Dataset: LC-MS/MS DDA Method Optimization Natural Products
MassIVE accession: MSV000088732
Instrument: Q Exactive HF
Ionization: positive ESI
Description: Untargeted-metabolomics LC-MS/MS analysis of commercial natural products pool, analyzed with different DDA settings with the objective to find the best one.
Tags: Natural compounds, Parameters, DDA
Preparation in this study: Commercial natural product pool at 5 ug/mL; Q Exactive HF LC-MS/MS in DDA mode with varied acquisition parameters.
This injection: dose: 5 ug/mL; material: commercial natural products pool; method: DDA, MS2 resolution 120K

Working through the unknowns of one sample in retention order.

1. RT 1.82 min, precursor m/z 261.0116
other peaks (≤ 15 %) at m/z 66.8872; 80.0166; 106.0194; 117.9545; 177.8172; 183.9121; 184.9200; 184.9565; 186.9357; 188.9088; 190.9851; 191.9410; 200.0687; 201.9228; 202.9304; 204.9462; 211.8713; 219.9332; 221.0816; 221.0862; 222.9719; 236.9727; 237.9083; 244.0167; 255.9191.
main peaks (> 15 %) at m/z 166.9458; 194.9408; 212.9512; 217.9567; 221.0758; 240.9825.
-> Likely inorganic or metal-containing ion.

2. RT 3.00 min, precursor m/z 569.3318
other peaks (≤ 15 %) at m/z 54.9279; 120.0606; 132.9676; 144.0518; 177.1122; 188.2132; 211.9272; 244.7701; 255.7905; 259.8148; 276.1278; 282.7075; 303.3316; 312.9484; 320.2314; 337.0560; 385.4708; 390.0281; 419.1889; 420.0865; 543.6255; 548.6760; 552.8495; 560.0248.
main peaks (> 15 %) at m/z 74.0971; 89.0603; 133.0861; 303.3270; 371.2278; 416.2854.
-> Fragments with one fitting formula: 133.0861 C6H13O3+, 89.0603 C4H9O2+. Possible markers: 133.0861 (polyethylene glycol unit), 89.0603 (polyethylene glycol unit).

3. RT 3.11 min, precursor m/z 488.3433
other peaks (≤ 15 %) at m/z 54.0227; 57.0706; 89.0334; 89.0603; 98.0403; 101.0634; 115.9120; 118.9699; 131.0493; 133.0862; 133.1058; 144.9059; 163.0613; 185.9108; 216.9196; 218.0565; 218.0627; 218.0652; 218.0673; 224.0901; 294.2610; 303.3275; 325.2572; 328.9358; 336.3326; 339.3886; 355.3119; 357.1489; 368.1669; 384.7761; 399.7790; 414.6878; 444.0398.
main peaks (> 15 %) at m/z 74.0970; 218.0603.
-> Fragments with one fitting formula: 133.0862 C6H13O3+, 89.0603 C4H9O2+.

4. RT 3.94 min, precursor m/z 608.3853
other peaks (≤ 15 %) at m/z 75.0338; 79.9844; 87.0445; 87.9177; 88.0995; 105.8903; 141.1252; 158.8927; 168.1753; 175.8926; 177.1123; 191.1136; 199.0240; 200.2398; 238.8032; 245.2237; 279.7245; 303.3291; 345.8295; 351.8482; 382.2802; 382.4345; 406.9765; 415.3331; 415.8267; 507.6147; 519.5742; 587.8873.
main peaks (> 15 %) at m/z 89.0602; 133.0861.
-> Likely HO-PEG13-OH, OCCOCCOCCOCCOCCOCCOCCOCCOCCOCCOCCOCCOCCO (C26H54O14, [M+NH4]+). Class: Organooxygen compounds.
Ranked candidates for C26H54O14 [M+NH4]+: HO-PEG13-OH, OCCOCCOCCOCCOCCOCCOCCOCCOCCOCCOCCOCCOCCO (85%) | none of these (15%)
Peak assignments: 87.0445 C4H7O2+ | 89.0602 C4H9O2+ (*CCOCCO) | 133.0861 C6H13O3+ (*CCOCCOCCO) | 168.1753 C11H22N+ | 177.1123 C8H17O4+ (*CCOCCOCCOCCO) | 199.0240 C8H7O6+ | 382.2802 C18H40NO7+

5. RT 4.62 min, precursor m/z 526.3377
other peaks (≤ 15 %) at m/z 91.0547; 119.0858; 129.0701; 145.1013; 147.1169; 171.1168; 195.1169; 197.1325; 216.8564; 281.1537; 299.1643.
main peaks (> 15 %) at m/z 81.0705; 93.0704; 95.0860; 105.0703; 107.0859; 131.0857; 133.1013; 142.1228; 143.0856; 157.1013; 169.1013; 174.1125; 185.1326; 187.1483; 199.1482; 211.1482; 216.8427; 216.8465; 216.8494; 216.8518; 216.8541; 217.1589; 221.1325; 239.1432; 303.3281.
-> Best ion formula, uncertain: C28H48NO8+.
Peak assignments: 81.0705 C6H9+ | 91.0547 C7H7+ | 93.0704 C7H9+ | 95.0860 C7H11+ | 105.0703 C8H9+ | 107.0859 C8H11+ | 119.0858 C9H11+ | 129.0701 C10H9+ | 131.0857 C10H11+ | 133.1013 C10H13+ | 142.1228 C8H16NO+ | 143.0856 C11H11+ | 145.1013 C11H13+ | 147.1169 C11H15+ | 157.1013 C12H13+ | 169.1013 C13H13+ | 171.1168 C13H15+ | 174.1125 C8H16NO3+ | 185.1326 C14H17+ | 187.1483 C14H19+ | 195.1169 C15H15+ | 197.1325 C15H17+ | 199.1482 C15H19+ | 211.1482 C16H19+ | 217.1589 C15H21O+ | 221.1325 C17H17+ | 239.1432 C17H19O+ | 281.1537 C19H21O2+

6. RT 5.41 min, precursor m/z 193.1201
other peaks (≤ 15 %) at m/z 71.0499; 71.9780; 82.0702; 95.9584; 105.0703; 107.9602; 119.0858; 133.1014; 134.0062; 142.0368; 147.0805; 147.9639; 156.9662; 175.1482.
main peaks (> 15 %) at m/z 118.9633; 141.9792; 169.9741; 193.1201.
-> Fragments with one fitting formula: 119.0858 C9H11+.

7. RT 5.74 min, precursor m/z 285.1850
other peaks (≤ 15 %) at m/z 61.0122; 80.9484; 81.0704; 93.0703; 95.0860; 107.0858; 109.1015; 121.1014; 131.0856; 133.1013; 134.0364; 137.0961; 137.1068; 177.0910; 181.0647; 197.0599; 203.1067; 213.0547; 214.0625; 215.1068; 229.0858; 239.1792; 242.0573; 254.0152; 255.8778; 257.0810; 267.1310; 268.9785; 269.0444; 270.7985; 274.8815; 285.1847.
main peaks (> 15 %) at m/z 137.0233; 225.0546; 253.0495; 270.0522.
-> Composition C19H25O2+; not identified further. This scan alone may not settle the call.

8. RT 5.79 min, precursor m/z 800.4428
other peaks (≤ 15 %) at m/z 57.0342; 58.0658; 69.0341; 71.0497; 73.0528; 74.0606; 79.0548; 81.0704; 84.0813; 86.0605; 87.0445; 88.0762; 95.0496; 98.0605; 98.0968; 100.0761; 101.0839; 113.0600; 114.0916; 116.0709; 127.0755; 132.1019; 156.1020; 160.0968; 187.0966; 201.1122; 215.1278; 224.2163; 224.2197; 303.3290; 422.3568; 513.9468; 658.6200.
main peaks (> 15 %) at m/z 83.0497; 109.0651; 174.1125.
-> Tentatively CCC(=O)OC1CC(=O)OC(C)CC=CC=CC(O)C(C)CC(CC=O)C(OC2OC(C)C(OC3CC(C)(O)C(OC(C)=O)C(C)O3)C(N(C)C)C2O)C1OC or a related isomer (C40H65NO15, [M+H]+). Class: Carboxylic acids and derivatives.
Peak assignments: 83.0497 C5H7O+ | 88.0762 C4H10NO+ | 109.0651 C7H9O+ | 116.0709 C5H10NO2+ | 156.1020 C8H14NO2+ | 160.0968 C7H14NO3+ | 174.1125 C8H16NO3+

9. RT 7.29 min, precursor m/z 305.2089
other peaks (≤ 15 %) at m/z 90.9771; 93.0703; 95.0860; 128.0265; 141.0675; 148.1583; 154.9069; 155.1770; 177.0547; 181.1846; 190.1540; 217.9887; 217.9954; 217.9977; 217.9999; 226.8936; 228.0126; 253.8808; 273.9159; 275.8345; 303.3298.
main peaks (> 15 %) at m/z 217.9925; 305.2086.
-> Fragments with one fitting formula: 95.0860 C7H11+, 93.0703 C7H9+.

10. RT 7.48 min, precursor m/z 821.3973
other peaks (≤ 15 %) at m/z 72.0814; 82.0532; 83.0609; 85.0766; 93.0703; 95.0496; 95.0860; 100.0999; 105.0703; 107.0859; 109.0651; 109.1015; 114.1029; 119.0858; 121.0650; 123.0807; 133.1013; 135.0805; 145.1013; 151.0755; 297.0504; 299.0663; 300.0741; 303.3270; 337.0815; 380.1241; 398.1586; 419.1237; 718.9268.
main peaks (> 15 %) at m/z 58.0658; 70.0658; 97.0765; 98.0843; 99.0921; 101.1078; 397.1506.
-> Tentatively COC1C=COC2(C)Oc3c(C)c(O)c4c(c3C2=O)C(=O)C(C=NN2CCN(C)CC2)=C(NC(=O)C(C)=CC=CC(C)C(O)C(C)C(O)C(C)C(OC(C)=O)C1C)C4=O (C43H56N4O12, [M+H]+). Class: Naphthofurans.
Ranked candidates for C43H56N4O12 [M+H]+: COC1C=COC2(C)Oc3c(C)c(O)c4c(c3C2=O)C(=O)C(C=NN2CCN(C)CC2)=C(NC(=O)C(C)=CC=CC(C)C(O)C(C)C(O)C(C)C(OC(C)=O)C1C)C4=O (64%) | none of these (36%)
Peak assignments: 58.0658 C3H8N+ | 70.0658 C4H8N+ | 83.0609 C4H7N2+ | 85.0766 C4H9N2+ | 95.0860 C7H11+ | 97.0765 C5H9N2+ | 99.0921 C5H11N2+ | 101.1078 C5H13N2+ | 109.0651 C7H9O+ | 114.1029 C5H12N3+ | 121.0650 C8H9O+ | 123.0807 C8H11O+ | 135.0805 C9H11O+ | 151.0755 C9H11O2+ | 297.0504 C15H9N2O5+ | 299.0663 C15H11N2O5+ | 380.1241 C20H18N3O5+

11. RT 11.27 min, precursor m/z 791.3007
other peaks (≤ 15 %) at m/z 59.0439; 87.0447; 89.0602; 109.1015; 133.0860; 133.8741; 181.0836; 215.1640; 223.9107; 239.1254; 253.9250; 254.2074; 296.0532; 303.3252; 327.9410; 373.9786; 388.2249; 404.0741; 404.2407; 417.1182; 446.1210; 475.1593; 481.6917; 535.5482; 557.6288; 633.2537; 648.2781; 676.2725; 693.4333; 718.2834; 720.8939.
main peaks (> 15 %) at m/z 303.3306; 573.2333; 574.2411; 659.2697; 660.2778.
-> Fragments with one fitting formula: 133.0860 C6H13O3+, 109.1015 C8H13+, 89.0602 C4H9O2+.
